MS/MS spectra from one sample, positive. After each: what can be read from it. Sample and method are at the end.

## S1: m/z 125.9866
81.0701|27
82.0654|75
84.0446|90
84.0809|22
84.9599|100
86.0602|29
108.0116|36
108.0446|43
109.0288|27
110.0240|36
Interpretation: Not annotated. Retention time: 167 s.

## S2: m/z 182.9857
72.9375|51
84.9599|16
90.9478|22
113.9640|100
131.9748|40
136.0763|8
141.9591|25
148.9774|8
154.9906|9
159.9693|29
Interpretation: Reads as inorganic or metal-containing ion. Estimated probability 0.80. Retention time: 168 s.

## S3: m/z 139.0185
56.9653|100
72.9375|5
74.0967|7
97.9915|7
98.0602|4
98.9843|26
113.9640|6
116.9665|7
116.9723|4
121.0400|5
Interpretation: Reads as inorganic or metal-containing ion. This scan alone may not settle the call. Estimated probability 0.76. Retention time: 168 s.

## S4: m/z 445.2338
72.0811|58 <C4H10N+>
86.0966|30 <C5H12N+>
120.0812|18 <C8H10N+>
137.0603|47 <C8H9O2+>
179.0706|16 <C10H11O3+>
250.1440|100 <C14H20NO3+ (C10H13NO3 lost)>
251.1475|17
267.1706|74 <C14H23N2O3+ (C10H10O3 lost)>
268.1741|11
445.2336|20 <precursor>
Interpretation: Tentatively JBIR-94, COc1cc(CCC(=O)NCCCCNC(=O)CCc2ccc(O)c(OC)c2)ccc1O (C24H32N2O6, [M+H]+). Class: Phenols. Estimated probability 0.62. Retention time: 168 s.
Possible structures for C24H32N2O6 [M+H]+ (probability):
- JBIR-94, COc1cc(CCC(=O)NCCCCNC(=O)CCc2ccc(O)c(OC)c2)ccc1O: 62%
- COc1ccc(CCC(=O)NCCCCNC(=O)CCc2ccc(OC)c(O)c2)cc1O (in silico): 3%
- none of these: 35%

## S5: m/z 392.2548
86.0966|100 <C5H12N+>
87.0999|5
120.0812|27 <C8H10N+>
159.0919|4
166.0866|5 <C9H12NO2+>
199.1813|28 <C11H23N2O+ (C10H11NO3 lost)>
200.1848|3
227.1757|10 <C12H23N2O2+ (C9H11NO2 lost)>
233.1651|11 <C14H21N2O+ (C7H13NO3 lost)>
279.1705|6 <C15H23N2O3+ (C6H11NO lost)>
Interpretation: [M+H]+ of C21H33N3O4; a weak lead is Leu-Ile-Phe, CCC(C)C(NC(=O)C(N)CC(C)C)C(=O)NC(Cc1ccccc1)C(=O)O or something close to it. Estimated probability 0.52. Retention time: 169 s.
Possible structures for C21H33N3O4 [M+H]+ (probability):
- Leu-Leu-Phe, CC(C)CC(N)C(=O)NC(CC(C)C)C(=O)NC(Cc1ccccc1)C(=O)O: 14%
- Ile-Leu-Phe, CCC(C)C(N)C(=O)NC(CC(C)C)C(=O)NC(Cc1ccccc1)C(=O)O: 5%
- Ile-Ile-Phe, CCC(C)C(N)C(=O)NC(C(=O)NC(Cc1ccccc1)C(=O)O)C(C)CC: 4%
- Leu-Ile-Phe, CCC(C)C(NC(=O)C(N)CC(C)C)C(=O)NC(Cc1ccccc1)C(=O)O: 3%
- none of these: 74%

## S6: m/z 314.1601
55.0548|15 <C4H7+>
83.0857|29 <C6H11+>
126.0918|100 <C7H12NO+ (C8H12O5 lost)>
127.0951|8
196.1340|6 <C11H18NO2+ (C4H6O4 lost)>
236.1284|17 <C13H18NO3+ (C2H6O3 lost)>
278.1389|11 <C15H20NO4+ (2 H2O lost)>
296.1496|9 <C15H22NO5+ (H2O lost)>
297.2215|11
314.1601|10 <precursor>
Interpretation: The ion is C15H24NO6+. This scan alone may not settle the call. Estimated probability 0.92. Retention time: 169 s.

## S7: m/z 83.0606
56.0500|100 <C3H6N+ (HCN lost)>
57.0704|12
59.0497|43
60.0449|7
61.0288|8
74.0604|13
74.0967|32
83.0605|73 <precursor>
Interpretation: Tentatively Fomepizole, Cc1cn[nH]c1 (C4H6N2, [M+H]+). Estimated probability 0.62. Retention time: 169 s.
Possible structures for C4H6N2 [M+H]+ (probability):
- Fomepizole, Cc1cn[nH]c1: 62%
- 4-methylimidazole, Cc1cnc[nH]1: 6%
- none of these: 32%

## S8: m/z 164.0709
91.0543|2
100.0245|6
120.0812|14 <C8H10N+ (CO2 lost)>
124.0397|4
136.0763|100 <C8H10NO+ (CO lost)>
137.0796|9
140.0711|2
142.9674|5
164.0708|26 <precursor>
Interpretation: Tentatively Tyrosine, NC(Cc1ccc(O)cc1)C(=O)O (C9H11NO3, [M+H-H2O]+). Estimated probability 0.66. Retention time: 170 s.
Possible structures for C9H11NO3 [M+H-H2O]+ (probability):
- Tyrosine, NC(Cc1ccc(O)cc1)C(=O)O: 66%
- none of these: 34%

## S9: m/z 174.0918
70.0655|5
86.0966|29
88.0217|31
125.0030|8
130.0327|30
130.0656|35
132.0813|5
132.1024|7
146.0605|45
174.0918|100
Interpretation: Best ion formula, uncertain: C11H12NO+. The call may need more than this one scan. Retention time: 170 s.

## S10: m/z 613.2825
70.0655|21 <C4H8N+>
72.0811|26 <C4H10N+>
86.0966|31 <C5H12N+>
126.0224|100 <C2H8NO3S+>
208.0643|24 <C7H14NO4S+>
337.2531|48
462.2680|95
463.2711|29
479.2657|38
480.2737|35
Interpretation: Best ion formula, uncertain: C26H49N2O10S2+. Estimated probability 0.56. Retention time: 170 s.
Possible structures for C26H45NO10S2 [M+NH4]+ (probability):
- 3-Sulfocholyltaurine, CC(CCC(=O)NCCS(=O)(=O)O)C1CCC2C3C(O)CC4CC(OS(=O)(=O)O)CCC4(C)C3CC(O)C12C: 12%
- none of these: 88%

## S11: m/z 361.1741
86.0966|5 <C5H12N+>
95.0856|4 <C7H11+>
126.0917|4 <C7H12NO+>
148.0735|7 <C7H11NNaO+>
204.0637|57 <C9H11NNaO3+ (C8H15NO2 lost)>
205.0670|6
257.1176|4 <C16H17O3+ (CH9N2NaO2 lost)>
315.1593|4
343.1547|4
361.1739|100 <precursor>
Interpretation: Best ion formula, uncertain: C17H26N2NaO5+. Another ion of the same compound would help confirm this. Estimated probability 0.55. Retention time: 171 s.

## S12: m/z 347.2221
81.0701|29 <C6H9+>
105.0701|26 <C8H9+>
107.0857|31 <C8H11+>
145.1017|34 <C11H13+>
159.1171|48 <C12H15+ (C9H16O4 lost)>
223.1080|69
283.1695|41 <C19H23O2+ (C2H8O2 lost)>
311.2009|83 <C21H27O2+ (2 H2O lost)>
329.2114|100 <C21H29O3+ (H2O lost)>
347.2217|32 <precursor>
Interpretation: C21H31O4+; most likely C21H30O4 as [M+H]+. No structure assigned. Estimated probability 0.85. Retention time: 171 s.
Possible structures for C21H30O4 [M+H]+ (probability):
- CC12CCC(O)CC1=CCC1C2CCC2(C)C3C4COC12OC3CO4: 15%
- CC1OC(=O)C23CCC4C(CC=C5CC(O)CCC54C)C2(O)CCC13: 7%
- CC12CCC(O)CC1=CCC1C2CCC2(C)C1CC1OC12C(=O)CO: 6%
- CC12OCC34C(O)CC5C(CC=C6CC(O)CCC65C)C3(CCC14)O2: 3%
- none of these: 69%

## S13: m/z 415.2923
72.0811|4
86.0966|100 <C5H12N+>
87.1000|5
143.1184|24 <C7H15N2O+>
171.1130|16 <C8H15N2O2+>
231.1019|5
239.1757|4 <C13H23N2O2+ (C7H16N2O3 lost)>
245.1863|17 <C12H25N2O3+ (C8H14N2O2 lost)>
284.1972|6 <C14H26N3O3+ (C6H13NO2 lost)>
291.1230|10
Interpretation: [M+H]+ of C20H38N4O5; a weak lead is CC(C)CC(NC(=O)C(CC(C)C)NC(=O)C(NC(=O)C(C)N)C(C)C)C(=O)O or something close to it. Class: Polypeptides. Estimated probability 0.51. Retention time: 172 s.

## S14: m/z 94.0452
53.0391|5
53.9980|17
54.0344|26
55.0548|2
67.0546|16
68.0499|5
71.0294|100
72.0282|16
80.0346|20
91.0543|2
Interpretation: No confident match or formula. Retention time: 172 s.

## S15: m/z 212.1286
55.0548|34 <C4H7+ (C7H11NO3 lost)>
83.0857|66 <C6H11+ (C5H7NO3 lost)>
88.9527|21
124.1125|12 <C8H14N+ (C3H4O3 lost)>
126.0918|100 <C7H12NO+ (C4H6O2 lost)>
131.9303|13
138.1282|15 <C9H16N+ (C2H2O3 lost)>
149.9407|26
194.1183|44 <C11H16NO2+ (H2O lost)>
212.1286|46 <precursor>
Interpretation: C11H18NO3+; most likely C11H17NO3 as [M+H]+. No structure assigned. Estimated probability 0.83. Retention time: 172 s.

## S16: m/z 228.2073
72.0811|100 <C4H10N+ (C8H16N2O lost)>
128.9512|9
147.1174|16
156.1385|55 <C9H18NO+ (C3H8N2 lost)>
163.9404|23
163.9651|8
165.1279|8
181.9512|13
183.1498|53 <C10H19N2O+ (C2H7N lost)>
186.9569|11
Interpretation: Best ion formula, uncertain: C12H26N3O+. Estimated probability 0.58. Retention time: 173 s.

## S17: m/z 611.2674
126.0223|80 <C2H8NO3S+>
208.0643|21 <C7H14NO4S+>
229.1589|16 <C16H21O+>
243.1745|19 <C17H23O+>
335.2372|38
353.2477|44
354.2511|13
460.2520|11
478.2625|100
479.2657|33
Interpretation: C26H47N2O10S2+; most likely C26H43NO10S2 as [M+NH4]+. No structure assigned. Class: Steroids and steroid derivatives. Estimated probability 0.96. Retention time: 173 s.
Possible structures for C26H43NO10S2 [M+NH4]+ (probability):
- Taurocholenate sulfate, CC(C=CC(=O)NCCS(=O)(=O)O)C1CCC2C3C(O)CC4CC(OS(=O)(=O)O)CCC4(C)C3CC(O)C12C: 10%
- CC(CCC(=O)NCCS(=O)(=O)O)C1CCC2C3C(OS(=O)(=O)O)CC4CC(=O)CCC4(C)C3CC(O)C12C (in silico): 7%
- CC(CCC(=O)NCCS(=O)(=O)O)C1CCC2C3C(O)CC4CC(=O)CCC4(C)C3CC(OS(=O)(=O)O)C12C (in silico): 4%
- none of these: 79%

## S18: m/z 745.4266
70.0655|30 <C4H8N+>
86.0966|100 <C5H12N+>
120.0812|21 <C8H10N+>
187.1083|48 <C8H15N2O3+>
231.1132|28 <C13H15N2O2+>
244.1296|19 <C10H18N3O4+>
248.1396|35 <C13H18N3O2+>
258.1240|22 <C14H16N3O2+>
276.1346|30 <C14H18N3O3+>
389.2188|33
Interpretation: Best ion formula, uncertain: C36H57N8O9+. Estimated probability 0.69. Retention time: 173 s.

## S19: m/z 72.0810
55.0548|70 <C4H7+ (NH3 lost)>
56.0500|2
56.0581|3
57.0578|22
72.0811|100 <precursor>
Interpretation: Best ion formula, uncertain: C4H10N+. Estimated probability 0.87. Retention time: 174 s.

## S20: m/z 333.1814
150.0917|9 <C9H12NO+ (C9H13NO3 lost)>
164.1073|23 <C10H14NO+ (C8H11NO3 lost)>
180.1023|40 <C10H14NO2+ (C8H11NO2 lost)>
194.0819|19 <C10H12NO3+ (C8H13NO lost)>
209.1052|100 <C11H15NO3+•>
210.1134|68 <C11H16NO3+ (C7H9NO lost)>
269.1906|10
301.1549|16 <C17H21N2O3+ (CH4O lost)>
315.1960|9
333.1815|21 <precursor>
Interpretation: Best ion formula, uncertain: C18H25N2O4+. Estimated probability 0.52. Retention time: 174 s.

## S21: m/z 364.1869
70.0655|46 <C4H8N+>
110.0603|49 <C6H8NO+>
193.1345|40 <C11H17N2O+ (C7H9NO4 lost)>
221.1288|42 <C12H17N2O2+ (C6H9NO3 lost)>
249.1642|41
267.1747|53
283.1696|54 <C17H21N3O+•>
313.1801|64
336.1920|100 <C17H26N3O4+ (CO lost)>
347.1861|48 <C18H25N3O4+•>
Interpretation: Best ion formula, uncertain: C18H26N3O5+. The call may need more than this one scan. Estimated probability 0.79. Retention time: 174 s.
Possible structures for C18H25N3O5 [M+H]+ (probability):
- Libenzapril, NCCCCC(NC1CCc2ccccc2N(CC(=O)O)C1=O)C(=O)O: 13%
- none of these: 87%

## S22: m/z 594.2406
126.0224|100 <C2H8NO3S+>
208.0643|42 <C7H14NO4S+>
227.1432|16 <C16H19O+>
317.2267|20 <C24H29+>
335.2372|82 <C24H31O+>
336.2406|23
353.2478|35 <C24H33O2+>
460.2520|35
478.2625|69
479.2658|22
Interpretation: C26H44NO10S2+; most likely C26H43NO10S2 as [M+H]+. No structure assigned. Class: Steroids and steroid derivatives. Estimated probability 0.75. Retention time: 174 s.

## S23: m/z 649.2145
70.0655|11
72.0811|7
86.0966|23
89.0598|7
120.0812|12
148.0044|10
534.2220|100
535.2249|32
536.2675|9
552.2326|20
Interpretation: Low-mass fragments fit 120.0812 C8H10N+, 89.0598 C4H9O2+, 86.0966 C5H12N+, 72.0811 C4H10N+, 70.0655 C4H8N+. Retention time: 175 s.

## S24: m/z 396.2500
70.0654|18 <C4H8N+>
72.0811|23 <C4H10N+>
81.0701|14 <C6H9+>
86.0966|25 <C5H12N+>
95.0856|13 <C7H11+>
110.0716|44 <C5H8N3+>
120.0813|17 <C8H10N+>
156.0768|17 <C6H10N3O2+>
350.2441|26 <C19H32N3O3+ (CH2O2 lost)>
396.2497|100 <precursor>
Interpretation: C20H34N3O5+; most likely C20H33N3O5 as [M+H]+. No structure assigned. This scan alone may not settle the call. Estimated probability 0.79. Retention time: 175 s.
Possible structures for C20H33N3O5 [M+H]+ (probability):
- O=C(O)CCCCCCCCCCCCC(=O)NC(Cc1cnc[nH]1)C(=O)O (in silico): 11%
- none of these: 89%

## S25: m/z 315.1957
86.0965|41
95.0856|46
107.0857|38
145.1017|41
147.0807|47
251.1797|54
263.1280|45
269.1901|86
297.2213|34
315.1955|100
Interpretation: Neutral losses: CH2O2 to 269.1901, CH2O2 + H2O to 251.1797. Low-mass fragments fit 145.1017 C11H13+, 107.0857 C8H11+, 95.0856 C7H11+, 86.0965 C5H12N+. Possible markers: 86.0965 (leucine or isoleucine immonium). Retention time: 175 s.

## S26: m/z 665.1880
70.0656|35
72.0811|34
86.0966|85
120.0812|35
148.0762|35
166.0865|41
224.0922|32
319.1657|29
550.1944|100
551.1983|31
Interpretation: Low-mass fragments fit 120.0812 C8H10N+, 86.0966 C5H12N+, 72.0811 C4H10N+, 70.0656 C4H8N+. Possible markers: 120.0812 (phenylalanine immonium), 86.0966 (leucine or isoleucine immonium), 70.0656 (proline immonium). Retention time: 175 s.

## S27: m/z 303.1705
124.0761|25 <C7H10NO+ (C10H13NO2 lost)>
138.0919|4
180.1022|100 <C10H14NO2+ (C7H9NO lost)>
181.1056|11
303.1707|3 <precursor>
Interpretation: Best ion formula, uncertain: C17H23N2O3+. Possibly formed in the source. Estimated probability 0.53. Retention time: 176 s.

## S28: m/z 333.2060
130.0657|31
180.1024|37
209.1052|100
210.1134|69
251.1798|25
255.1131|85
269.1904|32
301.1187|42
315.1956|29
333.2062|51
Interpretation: C20H29O4+; most likely C20H28O4 as [M+H]+. No structure assigned. Much of the strong signal is not assigned to this ion. Retention time: 176 s.

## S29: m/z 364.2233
148.0762|75 <C9H10NO+>
166.0866|100 <C9H12NO2+ (C10H18N2O2 lost)>
167.0900|12
180.1024|13 <C10H14NO2+ (C9H16N2O2 lost)>
194.0820|46 <C10H12NO3+ (C9H18N2O lost)>
273.1601|35 <C16H21N2O2+ (C3H9NO2 lost)>
283.1693|11
291.1708|10 <C16H23N2O3+ (C3H7NO lost)>
301.1551|44 <C17H21N2O3+ (C2H9NO lost)>
319.1657|37 <C17H23N2O4+ (C2H7N lost)>
Interpretation: Best ion formula, uncertain: C19H30N3O4+. This scan alone may not settle the call. Estimated probability 0.84. Retention time: 178 s.

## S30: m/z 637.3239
86.0966|18 <C5H12N+>
148.0762|64 <C9H10NO+>
166.0866|100 <C9H12NO2+>
180.1024|18 <C10H14NO2+>
194.0820|38 <C10H12NO3+>
273.1601|36 <C16H21N2O2+>
291.1707|13 <C16H23N2O3+>
301.1550|49 <C17H21N2O3+>
319.1655|78 <C17H23N2O4+>
320.1688|16
Interpretation: Best ion formula, uncertain: C34H45N4O8+. Estimated probability 0.51. Retention time: 178 s.

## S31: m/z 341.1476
55.0547|35 <C4H7+>
72.0811|68 <C4H10N+>
81.0701|41 <C6H9+>
83.0858|57 <C6H11+>
86.0966|49 <C5H12N+>
95.0857|34 <C7H11+>
126.0917|100 <C7H12NO+>
180.0482|51
217.0711|51 <C10H12NNaO3+•>
341.1476|95 <precursor>
Interpretation: Best ion formula, uncertain: C17H22N2NaO4+. Another ion of the same compound would help confirm this. Estimated probability 0.81. Retention time: 178 s.

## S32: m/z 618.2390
86.0966|6 <C5H12N+>
148.0044|100 <C2H7NNaO3S+>
337.2533|5
395.2563|23
396.2597|6
484.2498|13 <C25H40O7S+•>
502.2606|13 <C25H42O8S+•>
503.2638|5
520.2725|14 <C26H43NNaO6S+ (H2O4S lost)>
521.2759|6
Interpretation: [M+Na]+ of C26H45NO10S2; a weak lead is 3-Sulfocholyltaurine, CC(CCC(=O)NCCS(=O)(=O)O)C1CCC2C3C(O)CC4CC(OS(=O)(=O)O)CCC4(C)C3CC(O)C12C or something close to it. Class: Steroids and steroid derivatives. Estimated probability 0.52. Retention time: 180 s.
Possible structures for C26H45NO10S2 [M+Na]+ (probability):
- 3-Sulfocholyltaurine, CC(CCC(=O)NCCS(=O)(=O)O)C1CCC2C3C(O)CC4CC(OS(=O)(=O)O)CCC4(C)C3CC(O)C12C: 14%
- CC(CCC(=O)NCCS(=O)(=O)O)C1CCC2C3C(OS(=O)(=O)O)CC4CC(O)CCC4(C)C3CC(O)C12C: 9%
- CC(CCC(=O)NCCS(=O)(=O)O)C1CCC2C3C(OS(=O)(=O)O)C(O)C4CC(O)CCC4(C)C3CCC12C: 7%
- none of these: 70%

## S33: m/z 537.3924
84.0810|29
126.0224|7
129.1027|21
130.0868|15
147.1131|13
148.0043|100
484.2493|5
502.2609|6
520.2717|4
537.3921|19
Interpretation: The ion is C30H53N2O6+. Retention time: 182 s.

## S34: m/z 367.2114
81.0701|34 <C6H9+>
215.1798|20 <C16H23+ (C4H8O6 lost)>
251.1797|28 <C19H23+ (CH8O6 lost)>
269.1904|33 <C19H25O+ (CH6O5 lost)>
285.1852|22 <C19H25O2+ (CH6O4 lost)>
297.1852|45
315.1958|100
331.1909|27 <C20H27O4+ (2 H2O lost)>
333.2064|22
349.2015|20 <C20H29O5+ (H2O lost)>
Interpretation: The ion is C20H31O6+. Estimated probability 1.00. Retention time: 184 s.

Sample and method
Sample origin: Mus musculus
Instrument: Q-Exactive
Genotype: Apoe knockout
Material: feces
Dataset: ApoEKO IHC mousegut
